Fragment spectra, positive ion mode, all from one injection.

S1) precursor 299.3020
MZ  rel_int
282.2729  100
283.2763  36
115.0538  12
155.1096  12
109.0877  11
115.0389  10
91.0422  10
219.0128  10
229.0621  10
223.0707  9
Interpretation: Unknown. tR 5.9 min.

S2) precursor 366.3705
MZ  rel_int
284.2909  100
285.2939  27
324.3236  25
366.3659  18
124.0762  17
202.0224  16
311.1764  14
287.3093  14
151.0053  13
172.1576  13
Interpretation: Neutral losses: C3H6 to 324.3236. Fragments with one fitting formula: 124.0762 C7H10NO+. tR 9.5 min.

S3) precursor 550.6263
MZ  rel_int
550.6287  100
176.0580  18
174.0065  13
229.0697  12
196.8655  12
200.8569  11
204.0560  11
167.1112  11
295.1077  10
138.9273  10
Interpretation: Ion formula probably C38H80N+. A better scan would help confirm this. tR 12.0 min.

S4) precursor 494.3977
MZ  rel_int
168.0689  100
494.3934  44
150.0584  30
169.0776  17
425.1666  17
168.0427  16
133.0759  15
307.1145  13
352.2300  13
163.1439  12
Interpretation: Fragments with one fitting formula: 163.1439 C7H19N2O2+, 133.0759 C8H9N2+. tR 7.6 min.

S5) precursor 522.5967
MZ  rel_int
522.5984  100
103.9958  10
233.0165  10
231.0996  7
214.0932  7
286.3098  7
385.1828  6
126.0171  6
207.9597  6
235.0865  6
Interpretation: Ion formula probably C36H76N+. tR 11.3 min.

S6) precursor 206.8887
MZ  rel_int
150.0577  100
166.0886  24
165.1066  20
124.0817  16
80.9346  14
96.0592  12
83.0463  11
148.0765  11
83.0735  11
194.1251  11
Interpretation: Unknown. tR 12.0 min.

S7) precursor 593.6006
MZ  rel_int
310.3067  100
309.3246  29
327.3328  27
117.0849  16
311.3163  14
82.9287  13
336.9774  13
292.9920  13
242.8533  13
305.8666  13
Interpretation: Ion formula probably C38H77N2O2+. A better scan would help confirm this. Some main peaks are unassigned, so the spectrum may be mixed. tR 10.5 min.

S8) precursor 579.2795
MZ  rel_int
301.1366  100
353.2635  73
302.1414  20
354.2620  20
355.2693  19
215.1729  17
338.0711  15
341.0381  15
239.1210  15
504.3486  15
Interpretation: Ion formula probably C25H48NaO11S+. This ion alone may not settle the call. Some main peaks are unassigned, so the spectrum may be mixed. tR 6.6 min.

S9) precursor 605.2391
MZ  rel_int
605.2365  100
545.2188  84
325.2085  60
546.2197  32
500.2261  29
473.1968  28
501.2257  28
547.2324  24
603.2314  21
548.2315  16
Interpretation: Neutral losses: C2H4O2 to 545.2188, C5H8O4 to 473.1968. Fragment formulas: 547.2324 C33H31N4O4+, 545.2188 C33H29N4O4+. Ion formula probably C35H33N4O6+. tR 7.8 min.

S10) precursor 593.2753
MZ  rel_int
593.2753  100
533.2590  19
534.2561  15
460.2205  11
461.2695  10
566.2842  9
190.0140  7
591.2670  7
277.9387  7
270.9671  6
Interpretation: Ion formula probably C35H37N4O5+. This ion alone may not settle the call. tR 8.1 min.

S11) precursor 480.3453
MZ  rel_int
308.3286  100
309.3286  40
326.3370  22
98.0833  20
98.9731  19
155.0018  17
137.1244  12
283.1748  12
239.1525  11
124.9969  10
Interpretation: Ion formula probably C24H51NO6P+. tR 7.2 min.

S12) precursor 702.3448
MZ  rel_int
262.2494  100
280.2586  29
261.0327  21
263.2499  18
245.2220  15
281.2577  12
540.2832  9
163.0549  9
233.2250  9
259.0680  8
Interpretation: Fragments with one fitting formula: 163.0549 C13H7+. tR 5.2 min.

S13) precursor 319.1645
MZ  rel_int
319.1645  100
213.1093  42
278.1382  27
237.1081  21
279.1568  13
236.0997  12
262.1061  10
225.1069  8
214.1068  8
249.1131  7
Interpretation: Unassigned. tR 13.1 min.

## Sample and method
Species named by the depositors: Porites
MS platform: maXis
This injection: method: maXis QTOF
Project: Coral Interface Metabolomics
